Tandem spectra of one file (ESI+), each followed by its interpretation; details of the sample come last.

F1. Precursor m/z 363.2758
strong (>30%): 186.1281 [C13H16N+ (C12H19N lost)]
medium (5-30%): 146.0979 [C10H12N+] 160.9885 162.1339 171.1004 176.1367 178.0800
weak (<5%): 130.0674
Annotation?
Tentatively Bis(2,6-diisopropylphenyl)carbodiimide, CC(C)c1cccc(C(C)C)c1N=C=Nc1c(C(C)C)cccc1C(C)C (C25H34N2, [M+H]+). This scan alone may not settle the call. Elutes at 5.5 min.
Candidates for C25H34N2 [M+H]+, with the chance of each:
  Bis(2,6-diisopropylphenyl)carbodiimide, CC(C)c1cccc(C(C)C)c1N=C=Nc1c(C(C)C)cccc1C(C)C (0.58)
  N,N'-bis[2,3-di(propan-2-yl)phenyl]methanediimine, CC(C)c1cccc(N=C=Nc2cccc(C(C)C)c2C(C)C)c1C(C)C (0.04)
  N,N'-bis[2,4-di(propan-2-yl)phenyl]methanediimine, CC(C)c1ccc(N=C=Nc2ccc(C(C)C)cc2C(C)C)c(C(C)C)c1 (0.04)
  other (0.34)

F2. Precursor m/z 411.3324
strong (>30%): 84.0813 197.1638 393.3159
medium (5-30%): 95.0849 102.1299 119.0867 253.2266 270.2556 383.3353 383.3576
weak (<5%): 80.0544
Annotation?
Losses from the precursor: CO to 383.3353. Small ions: 84.0813 C5H10N+. Commonly read as 84.0813 (lysine or pipecolate immonium), though other structures fit. Elutes at 5.6 min.

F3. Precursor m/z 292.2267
strong (>30%): 69.0727 95.0493 [C6H7O+ (C12H23NO lost)] 117.0653 275.2008 [C18H27O2+ (NH3 lost)]
medium (5-30%): 55.0211 77.0425 81.0710 [C6H9+] 83.0516 91.0569 95.0851 [C7H11+ (C11H19NO2 lost)] 105.0740 107.0487 [C7H7O+ (C11H23NO lost)] 107.0860 [C8H11+ (C10H19NO2 lost)] 109.0675 133.1035 145.1015 [C11H13+ (C7H17NO2 lost)] 149.0938 151.1027 165.1320 292.2282 [C18H30NO2+ (precursor)]
weak (<5%): 67.0534
Which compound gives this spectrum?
Tentative composition C18H30NO2+. Elutes at 5.7 min.

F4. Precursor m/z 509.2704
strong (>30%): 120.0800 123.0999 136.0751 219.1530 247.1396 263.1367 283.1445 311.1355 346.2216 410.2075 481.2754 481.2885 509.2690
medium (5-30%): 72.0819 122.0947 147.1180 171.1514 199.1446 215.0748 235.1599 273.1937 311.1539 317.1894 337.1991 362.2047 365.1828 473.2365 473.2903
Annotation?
Losses from the precursor: CO to 481.2754. Small ions: 147.1180 C11H15+, 72.0819 C4H10N+. Elutes at 5.5 min.

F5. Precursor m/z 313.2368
strong (>30%): 67.0567 71.0859 [C5H11+] 77.0389 [C6H5+] 79.0563 81.0710 [C6H9+] 91.0543 [C7H7+] 93.0710 [C7H9+] 95.0838 105.0696 [C8H9+] 107.0497 [C7H7O+] 107.0880 129.0719 131.0518 133.0645 [C9H9O+ (C9H24O3 lost)] 141.1274 [C9H17O+ (C9H16O3 lost)] 145.0656 [C10H9O+ (C8H24O3 lost)] 149.0208 189.0922 259.2092 277.2137 295.2260 [C18H31O3+ (H2O lost)]
medium (5-30%): 99.0797 [C6H11O+] 109.1028 [C8H13+] 121.0627 121.1014 [C9H13+ (C9H20O4 lost)] 133.1025 [C10H13+ (C8H20O4 lost)] 163.1126 [C11H15O+ (C7H18O3 lost)] 169.1181
What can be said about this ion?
Ion C18H33O4+, likely [M+H]+ of C18H32O4; structure open. Elutes at 5.6 min.

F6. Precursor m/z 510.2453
strong (>30%): 105.0695 [C8H9+] 107.0476 133.0650 [C9H9O+] 136.0786 159.0806 [C11H11O+] 163.0754 [C10H11O2+] 181.0913 195.0879 [C7H15O6+] 475.2421
medium (5-30%): 145.0595 145.0658 [C10H9O+] 145.0974 181.0777 189.0780 189.0941 200.1456 [C14H18N+] 207.1009 [C12H15O3+] 267.0984 295.1357 [C19H19O3+] 311.1311 [C19H19O4+ (C10H17NO3 lost)] 369.1647 510.2464 [C29H36NO7+ (precursor)]
weak (<5%): 80.0480 141.0714 [C11H9+]
Best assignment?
Ion C29H36NO7+, likely [M+NH4]+ of C29H32O7; structure open. Class: Benzene and substituted derivatives. This scan alone may not settle the call. Elutes at 5.5 min.

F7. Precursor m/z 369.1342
strong (>30%): 369.1322 [C21H21O6+ (precursor)]
medium (5-30%): 95.0864 [C7H11+] 123.0451 [C7H7O2+] 175.1075 200.1023 207.1076 245.0839 271.0769 [C19H11O2+ (C2H10O4 lost)] 272.0568 285.0782 [C16H13O5+ (C5H8O lost)] 305.1498 313.1430 [C19H21O4+ (C2O2 lost)] 333.1663 341.1385 [C20H21O5+ (CO lost)]
weak (<5%): 60.0823 85.0633 99.0438 [C5H7O2+] 119.0418 191.1048 257.0882 323.1469 323.2256 351.1821
What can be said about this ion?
Ion C21H21O6+, likely [M+H]+ of C21H20O6; structure open. This scan alone may not settle the call. Elutes at 5.6 min.

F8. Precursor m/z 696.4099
strong (>30%): 292.2285 [C18H30NO2+] 310.2410 [C18H32NO3+]
medium (5-30%): 105.0706 [C8H9+] 166.0386 191.1442 [C13H19O+] 275.2093 286.1001 293.2101 [C18H29O3+] 293.2222 310.2226 [C14H32NO6+] 387.1773 [C22H27O6+]
weak (<5%): 133.0988 135.1172 226.0713 239.1819 245.0476 257.1972 409.1584
Identity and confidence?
Tentative composition C40H58NO9+. Elutes at 5.4 min.

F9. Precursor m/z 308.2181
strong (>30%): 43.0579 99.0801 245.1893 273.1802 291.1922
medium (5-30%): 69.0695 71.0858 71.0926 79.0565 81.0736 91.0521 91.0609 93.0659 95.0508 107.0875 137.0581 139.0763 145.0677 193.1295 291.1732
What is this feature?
Losses from the precursor: NH3 to 291.1922, H2O + NH3 to 273.1802. Small ions: 95.0508 C6H7O+, 71.0858 C5H11+, 69.0695 C5H9+. Elutes at 5.5 min.

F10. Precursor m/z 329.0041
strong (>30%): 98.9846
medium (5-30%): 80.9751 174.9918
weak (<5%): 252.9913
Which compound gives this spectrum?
Candidate ion formulas, none certain: C10H11NaO9P+, score 0.17. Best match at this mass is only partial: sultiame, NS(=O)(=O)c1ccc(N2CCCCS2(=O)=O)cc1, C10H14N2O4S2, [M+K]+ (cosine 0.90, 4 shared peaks). Elutes at 5.6 min.

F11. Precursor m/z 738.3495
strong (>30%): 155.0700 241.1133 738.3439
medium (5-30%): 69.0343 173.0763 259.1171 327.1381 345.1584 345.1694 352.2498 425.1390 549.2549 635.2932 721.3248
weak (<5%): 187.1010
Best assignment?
Losses from the precursor: NH3 to 721.3248. Elutes at 5.6 min.

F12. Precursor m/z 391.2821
strong (>30%): 133.0652 [C9H9O+] 149.0226 [C8H5O3+]
medium (5-30%): 71.0882 80.0523 107.0476 147.0803 [C10H11O+] 173.1284 374.1860
weak (<5%): 145.0685
What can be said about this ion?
Tentative composition C24H39O4+. Class: Benzene and substituted derivatives. Elutes at 5.6 min.
Candidates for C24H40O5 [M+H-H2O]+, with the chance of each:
  Butaprost, CCCC1(C(O)CC=CC2C(O)CC(=O)C2CCCCCCC(=O)OC)CCC1 (0.30)
  other (0.70)

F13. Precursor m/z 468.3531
strong (>30%): 86.0970 [C5H12N+] 337.2626 468.3545 [C24H46N5O4+ (precursor)]
medium (5-30%): 80.0512 84.0811 [C5H10N+] 129.1007 139.0862 [C7H11N2O+] 142.1565 186.1246 [C8H16N3O2+] 209.1281 [C11H17N2O2+] 210.2233 [C14H28N+] 299.1941 [C15H27N2O4+ (C9H19N3 lost)] 355.2740 440.3626 [C23H46N5O3+ (CO lost)] 440.3725 450.3302 450.3557 451.2074 451.3265 [C24H43N4O4+ (NH3 lost)]
weak (<5%): 211.1459 [C11H19N2O2+] 270.1814 [C13H24N3O3+ (C11H22N2O lost)] 299.2044 326.2586
What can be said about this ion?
Tentative composition C24H46N5O4+. Elutes at 5.6 min.

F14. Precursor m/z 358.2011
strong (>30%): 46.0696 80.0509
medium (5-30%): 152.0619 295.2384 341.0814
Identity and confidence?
Tentative composition C21H28NO4+. Some main peaks are unassigned, so the spectrum may be mixed. Elutes at 5.6 min.

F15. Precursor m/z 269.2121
strong (>30%): 67.0560 81.0710 [C6H9+ (C10H20O3 lost)] 85.0665 [C5H9O+ (C11H20O2 lost)] 251.2016 [C16H27O2+ (H2O lost)]
medium (5-30%): 43.0221 57.0734 83.0829 91.0538 [C7H7+ (C9H22O3 lost)] 95.0852 [C7H11+ (C9H18O3 lost)] 107.0882 133.0983 152.0637
weak (<5%): 55.0601 105.0698 [C8H9+ (C8H20O3 lost)]
Which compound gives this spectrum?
Ion C16H29O3+, likely [M+H]+ of C16H28O3; structure open. Elutes at 5.6 min.

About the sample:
Source given for the study: unidentified soil organisms
Acquired on: TripleTOF 5600
Method: positive mode, TripleTOF 5600
Material: soil
Dataset: Nitrogen deposition soil samples
